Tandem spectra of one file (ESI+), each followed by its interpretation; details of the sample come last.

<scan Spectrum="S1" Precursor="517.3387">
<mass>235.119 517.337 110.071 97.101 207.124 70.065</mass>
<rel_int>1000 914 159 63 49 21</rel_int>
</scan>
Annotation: By mass alone: 97.101 C7H13+. Tentative formulas, best first: C28H45N4O5+ 0.10. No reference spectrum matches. Elutes at 9.4 min.

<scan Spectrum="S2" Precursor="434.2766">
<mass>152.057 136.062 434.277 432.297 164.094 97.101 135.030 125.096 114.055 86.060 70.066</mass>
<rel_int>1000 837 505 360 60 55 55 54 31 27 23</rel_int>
<ion>"C5H6N5O+" "C5H6N5+" "C22H36N5O4+ (precursor)" "" "C7H10N5+" "C7H13+" "C5H3N4O+" "C8H13O+" "" "" ""</ion>
</scan>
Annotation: Likely formula C22H35N5O4 ([M+H]+, ion C22H36N5O4+). Elutes at 10.3 min.
Structure candidates for C22H35N5O4 [M+H]+, most likely first: O=C(O)CCCCCCCCCCCCCCCC(=O)Nc1nc2[nH]cnc2c(=O)[nH]1 (in silico) (0.17); not listed (0.83)

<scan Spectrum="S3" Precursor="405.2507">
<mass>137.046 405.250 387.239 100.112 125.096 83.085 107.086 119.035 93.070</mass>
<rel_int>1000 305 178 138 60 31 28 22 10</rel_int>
<ion>"C5H5N4O+" "C21H33N4O4+ (precursor)" "C21H31N4O3+ loss of H2O" "C6H14N+" "C8H13O+" "" "" "" ""</ion>
</scan>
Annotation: Likely formula C21H32N4O4 ([M+H]+, ion C21H33N4O4+). Elutes at 9.4 min.
Structure candidates for C21H32N4O4 [M+H]+, most likely first: O=C(O)CCCCCCCCCCCCCCC(=O)n1cnc2c(=O)[nH]cnc21 (in silico) (0.07); CCCCCCC(C(=O)CCCCCCCC(=O)O)n1cnc2c(=O)[nH]cnc21 (in silico) (0.03); not listed (0.90)

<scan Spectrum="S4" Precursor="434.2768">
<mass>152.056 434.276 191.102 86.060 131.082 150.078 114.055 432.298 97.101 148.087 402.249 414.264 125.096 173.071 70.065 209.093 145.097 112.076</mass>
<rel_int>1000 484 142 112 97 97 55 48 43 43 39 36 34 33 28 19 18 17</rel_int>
<ion>"C5H6N5O+" "C22H36N5O4+ (precursor)" "C7H15N2O4+" "C4H8NO+" "C5H11N2O2+" "C6H8N5+" "C5H8NO2+" "" "C7H13+" "C8H10N3+" "" "" "" "" "" "" "" ""</ion>
</scan>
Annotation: Likely formula C22H35N5O4 ([M+H]+, ion C22H36N5O4+). Elutes at 10.0 min.
Structure candidates for C22H35N5O4 [M+H]+, most likely first: O=C(O)CCCCCCCCCCCCCCCC(=O)Nc1nc2[nH]cnc2c(=O)[nH]1 (in silico) (0.19); not listed (0.81)

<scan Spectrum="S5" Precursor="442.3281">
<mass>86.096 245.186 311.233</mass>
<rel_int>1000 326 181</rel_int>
<ion>"C5H12N+" "C12H25N2O3+ loss of C11H19NO2" "C17H31N2O3+ loss of C6H13NO2"</ion>
</scan>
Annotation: Ion formula probably C23H44N3O5+. Elutes at 10.3 min.

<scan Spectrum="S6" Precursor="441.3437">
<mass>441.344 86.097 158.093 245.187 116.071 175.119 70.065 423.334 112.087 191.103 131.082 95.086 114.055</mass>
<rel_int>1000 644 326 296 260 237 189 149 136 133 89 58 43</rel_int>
<ion>"C23H45N4O4+ (precursor)" "C5H12N+" "C6H12N3O2+" "C12H25N2O3+ loss of C11H20N2O" "C5H10NO2+" "C6H15N4O2+" "C4H8N+" "C23H43N4O3+ loss of H2O" "C5H10N3+" "C7H15N2O4+" "C5H11N2O2+" "C7H11+" "C5H8NO2+"</ion>
</scan>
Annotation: Likely formula C23H44N4O4 ([M+H]+, ion C23H45N4O4+). Elutes at 10.1 min.
Structure candidates for C23H44N4O4 [M+H]+, most likely first: CCCCCCCCCCCCCCC(=O)CC(=O)NC(CCCNC(=N)N)C(=O)O (in silico) (0.07); CCCCCCCCCCCCCCCC(=O)C(=O)NC(CCCNC(=N)N)C(=O)O (in silico) (0.05); not listed (0.88)

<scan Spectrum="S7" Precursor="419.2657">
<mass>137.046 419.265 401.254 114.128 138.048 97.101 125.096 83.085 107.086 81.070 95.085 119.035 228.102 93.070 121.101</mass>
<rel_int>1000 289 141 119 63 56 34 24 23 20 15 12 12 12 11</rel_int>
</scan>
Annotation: Losses from the precursor: H2O to 401.254. By mass alone: 114.128 C7H16N+, 97.101 C7H13+. Tentative formulas, best first: C22H35N4O4+ 0.42. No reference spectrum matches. Elutes at 10.2 min.

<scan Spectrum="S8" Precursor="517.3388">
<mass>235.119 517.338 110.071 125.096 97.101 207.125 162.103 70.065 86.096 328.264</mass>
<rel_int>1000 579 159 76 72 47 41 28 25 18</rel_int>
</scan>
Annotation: By mass alone: 125.096 C8H13O+, 97.101 C7H13+. Tentative formulas, best first: C28H45N4O5+ 0.10. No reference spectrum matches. Elutes at 9.5 min.

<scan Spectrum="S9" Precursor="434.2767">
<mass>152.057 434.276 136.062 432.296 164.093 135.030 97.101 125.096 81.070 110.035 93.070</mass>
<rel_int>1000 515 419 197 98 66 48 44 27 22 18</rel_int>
<ion>"C5H6N5O+" "C22H36N5O4+ (precursor)" "C5H6N5+" "" "C7H10N5+" "C5H3N4O+" "C7H13+" "C8H13O+" "" "" ""</ion>
</scan>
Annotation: Likely formula C22H35N5O4 ([M+H]+, ion C22H36N5O4+). Elutes at 10.3 min.
Structure candidates for C22H35N5O4 [M+H]+, most likely first: O=C(O)CCCCCCCCCCCCCCCC(=O)Nc1nc2[nH]cnc2c(=O)[nH]1 (in silico) (0.17); not listed (0.83)

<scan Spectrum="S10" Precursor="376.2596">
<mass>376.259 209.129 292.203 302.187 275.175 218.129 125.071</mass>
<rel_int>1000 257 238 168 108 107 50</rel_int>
<ion>"C21H34N3O3+ (precursor)" "C11H17N2O2+ loss of C10H17NO" "C16H26N3O2+ loss of C5H8O" "C17H24N3O2+ loss of C4H10O" "C16H23N2O2+ loss of C5H11NO" "C12H16N3O+ loss of C9H18O2" "C6H9N2O+"</ion>
</scan>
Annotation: [M+H]+ of C21H33N3O3; best candidate, uncertain: CC(C)(C)C(=O)Nc1cc(NC(=O)C(C)(C)C)cc(NC(=O)C(C)(C)C)c1. Likely class: Benzene and substituted derivatives. Elutes at 10.3 min.
Structure candidates for C21H33N3O3 [M+H]+, most likely first: CC(C)(C)C(=O)Nc1cc(NC(=O)C(C)(C)C)cc(NC(=O)C(C)(C)C)c1 (0.68); not listed (0.32)

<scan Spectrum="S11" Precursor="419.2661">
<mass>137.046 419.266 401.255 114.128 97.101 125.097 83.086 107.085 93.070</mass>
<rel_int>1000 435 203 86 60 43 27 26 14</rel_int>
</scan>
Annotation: Losses from the precursor: H2O to 401.255. By mass alone: 114.128 C7H16N+, 97.101 C7H13+. Tentative formulas, best first: C22H35N4O4+ 0.48. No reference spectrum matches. Elutes at 10.1 min.

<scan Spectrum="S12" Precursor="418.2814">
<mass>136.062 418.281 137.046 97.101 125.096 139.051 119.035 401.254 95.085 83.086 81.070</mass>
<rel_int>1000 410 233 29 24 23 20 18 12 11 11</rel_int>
<ion>"C5H6N5+" "C22H36N5O3+ (precursor)" "C5H5N4O+" "" "" "" "" "" "" "" ""</ion>
</scan>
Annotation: Likely formula C22H35N5O3 ([M+H]+, ion C22H36N5O3+). Elutes at 9.8 min.
Structure candidates for C22H35N5O3 [M+H]+, most likely first: O=C(O)CCCCCCCCCCCCCCCC(=O)Nc1ncnc2nc[nH]c12 (in silico) (0.16); CCCCCCCCCCCC(=O)Nc1ncnc2c1ncn2C1CCC(CO)O1 (0.07); not listed (0.77)

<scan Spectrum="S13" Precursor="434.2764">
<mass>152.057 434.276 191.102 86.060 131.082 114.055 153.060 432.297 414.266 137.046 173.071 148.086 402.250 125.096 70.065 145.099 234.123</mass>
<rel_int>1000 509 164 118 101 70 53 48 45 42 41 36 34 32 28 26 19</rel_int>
<ion>"C5H6N5O+" "C22H36N5O4+ (precursor)" "C7H15N2O4+" "C4H8NO+" "C5H11N2O2+" "C5H8NO2+" "" "" "" "C5H5N4O+" "C10H9N2O+" "" "" "" "" "" ""</ion>
</scan>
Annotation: Likely formula C22H35N5O4 ([M+H]+, ion C22H36N5O4+). Elutes at 10.1 min.
Structure candidates for C22H35N5O4 [M+H]+, most likely first: O=C(O)CCCCCCCCCCCCCCCC(=O)Nc1nc2[nH]cnc2c(=O)[nH]1 (in silico) (0.19); not listed (0.81)

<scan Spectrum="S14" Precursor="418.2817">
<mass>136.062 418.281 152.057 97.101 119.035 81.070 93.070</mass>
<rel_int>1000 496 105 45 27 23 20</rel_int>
<ion>"C5H6N5+" "C22H36N5O3+ (precursor)" "C5H6N5O+" "C7H13+" "" "" ""</ion>
</scan>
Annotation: Likely formula C22H35N5O3 ([M+H]+, ion C22H36N5O3+). Elutes at 9.6 min.

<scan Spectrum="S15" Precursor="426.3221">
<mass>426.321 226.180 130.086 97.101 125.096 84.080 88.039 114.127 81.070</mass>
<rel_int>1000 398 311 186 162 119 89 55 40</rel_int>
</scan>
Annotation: Tentative formulas, best first: C24H44NO5+ 0.86. Under C24H44NO5+: fragments: 226.180 C13H24NO2+, 130.086 C6H12NO2+, 125.096 C8H13O+, 114.127 C7H16N+, 97.101 C7H13+, 88.039 C3H6NO2+, 84.080 C5H10N+, 81.070 C6H9+. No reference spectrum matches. Elutes at 10.2 min.

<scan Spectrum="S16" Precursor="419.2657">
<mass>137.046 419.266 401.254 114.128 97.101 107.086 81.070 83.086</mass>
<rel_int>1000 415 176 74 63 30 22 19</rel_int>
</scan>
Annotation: Losses from the precursor: H2O to 401.254. Tentative formulas, best first: C22H35N4O4+ 0.66. If right, neutral C22H34N4O4, [M+H]+. Under C22H35N4O4+: fragment formulas: 401.254 C22H33N4O3+, 137.046 C5H5N4O+, 114.128 C7H16N+, 97.101 C7H13+. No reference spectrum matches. Elutes at 10.1 min.

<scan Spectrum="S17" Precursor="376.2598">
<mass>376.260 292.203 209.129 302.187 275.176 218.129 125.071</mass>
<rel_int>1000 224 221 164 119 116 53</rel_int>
<ion>"C21H34N3O3+ (precursor)" "C16H26N3O2+ loss of C5H8O" "C11H17N2O2+ loss of C10H17NO" "" "C16H23N2O2+ loss of C5H11NO" "C12H16N3O+ loss of C9H18O2" "C6H9N2O+"</ion>
</scan>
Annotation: [M+H]+ of C21H33N3O3; best candidate, uncertain: CC(C)(C)C(=O)Nc1cc(NC(=O)C(C)(C)C)cc(NC(=O)C(C)(C)C)c1. Likely class: Benzene and substituted derivatives. Elutes at 10.3 min.
Structure candidates for C21H33N3O3 [M+H]+, most likely first: CC(C)(C)C(=O)Nc1cc(NC(=O)C(C)(C)C)cc(NC(=O)C(C)(C)C)c1 (0.68); not listed (0.32)

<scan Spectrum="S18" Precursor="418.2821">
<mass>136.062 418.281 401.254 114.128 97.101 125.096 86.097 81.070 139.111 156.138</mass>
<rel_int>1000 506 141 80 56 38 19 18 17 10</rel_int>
<ion>"C5H6N5+" "C22H36N5O3+ (precursor)" "C22H33N4O3+ loss of NH3" "C7H16N+" "C7H13+" "" "" "" "" ""</ion>
</scan>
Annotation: Likely formula C22H35N5O3 ([M+H]+, ion C22H36N5O3+). Elutes at 10.1 min.

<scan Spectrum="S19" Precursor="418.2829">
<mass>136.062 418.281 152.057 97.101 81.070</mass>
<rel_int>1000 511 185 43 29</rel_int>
<ion>"C5H6N5+" "C22H36N5O3+ (precursor)" "C5H6N5O+" "C7H13+" ""</ion>
</scan>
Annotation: Likely formula C22H35N5O3 ([M+H]+, ion C22H36N5O3+). This scan alone may not settle the call. Elutes at 9.6 min.

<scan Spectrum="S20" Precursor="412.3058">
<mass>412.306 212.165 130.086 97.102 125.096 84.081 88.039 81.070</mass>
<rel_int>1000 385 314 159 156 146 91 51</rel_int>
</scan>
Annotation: Tentative formulas, best first: C23H42NO5+ 0.87. If right, neutral C23H41NO5, [M+H]+. Under C23H42NO5+: main product ions: 212.165 C12H22NO2+, 130.086 C6H12NO2+, 125.096 C8H13O+, 97.102 C7H13+, 88.039 C3H6NO2+, 84.081 C5H10N+, 81.070 C6H9+. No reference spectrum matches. Elutes at 9.8 min.

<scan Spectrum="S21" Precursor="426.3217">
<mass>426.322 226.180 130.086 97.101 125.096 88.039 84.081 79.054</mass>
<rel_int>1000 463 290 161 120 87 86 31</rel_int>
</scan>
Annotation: Tentative formulas, best first: C24H44NO5+ 0.89. Under C24H44NO5+: fragment formulas: 226.180 C13H24NO2+, 130.086 C6H12NO2+, 125.096 C8H13O+, 97.101 C7H13+, 88.039 C3H6NO2+, 84.081 C5H10N+, 79.054 C6H7+. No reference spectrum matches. Elutes at 10.1 min.

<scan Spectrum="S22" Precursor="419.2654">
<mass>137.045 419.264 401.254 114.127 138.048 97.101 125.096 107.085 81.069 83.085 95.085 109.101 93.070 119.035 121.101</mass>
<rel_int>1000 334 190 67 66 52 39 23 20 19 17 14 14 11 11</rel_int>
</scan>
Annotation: Losses from the precursor: H2O to 401.254. By mass alone: 114.127 C7H16N+, 97.101 C7H13+. Tentative formulas, best first: C22H35N4O4+ 0.46. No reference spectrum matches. Elutes at 10.2 min.

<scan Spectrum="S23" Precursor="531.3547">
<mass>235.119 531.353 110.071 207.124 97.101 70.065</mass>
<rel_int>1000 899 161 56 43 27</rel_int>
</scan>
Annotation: Tentative formulas, best first: C29H47N4O5+ 0.09. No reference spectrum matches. Elutes at 10.0 min.

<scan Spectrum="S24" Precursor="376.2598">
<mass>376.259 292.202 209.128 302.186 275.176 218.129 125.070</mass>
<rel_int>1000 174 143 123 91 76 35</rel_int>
<ion>"C21H34N3O3+ (precursor)" "C16H26N3O2+ loss of C5H8O" "C11H17N2O2+ loss of C10H17NO" "C17H24N3O2+ loss of C4H10O" "C16H23N2O2+ loss of C5H11NO" "C12H16N3O+ loss of C9H18O2" "C6H9N2O+"</ion>
</scan>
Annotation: [M+H]+ of C21H33N3O3; best candidate, uncertain: CC(C)(C)C(=O)Nc1cc(NC(=O)C(C)(C)C)cc(NC(=O)C(C)(C)C)c1. Likely class: Benzene and substituted derivatives. Elutes at 10.3 min.
Structure candidates for C21H33N3O3 [M+H]+, most likely first: CC(C)(C)C(=O)Nc1cc(NC(=O)C(C)(C)C)cc(NC(=O)C(C)(C)C)c1 (0.68); not listed (0.32)

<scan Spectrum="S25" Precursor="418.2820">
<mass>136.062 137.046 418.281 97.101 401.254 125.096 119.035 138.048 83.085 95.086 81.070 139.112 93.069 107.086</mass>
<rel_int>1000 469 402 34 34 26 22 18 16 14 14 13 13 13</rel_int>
<ion>"C5H6N5+" "C5H5N4O+" "C22H36N5O3+ (precursor)" "" "" "" "" "" "" "" "" "" "" ""</ion>
</scan>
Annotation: Likely formula C22H35N5O3 ([M+H]+, ion C22H36N5O3+). Elutes at 9.9 min.
Structure candidates for C22H35N5O3 [M+H]+, most likely first: O=C(O)CCCCCCCCCCCCCCCC(=O)Nc1ncnc2nc[nH]c12 (in silico) (0.16); CCCCCCCCCCCC(=O)Nc1ncnc2c1ncn2C1CCC(CO)O1 (0.07); not listed (0.77)

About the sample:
Source: Pseudoalteromonas
Acquired on: impact II
Medium: agar
Strain: Of5-H5
Extract: Wet
Project: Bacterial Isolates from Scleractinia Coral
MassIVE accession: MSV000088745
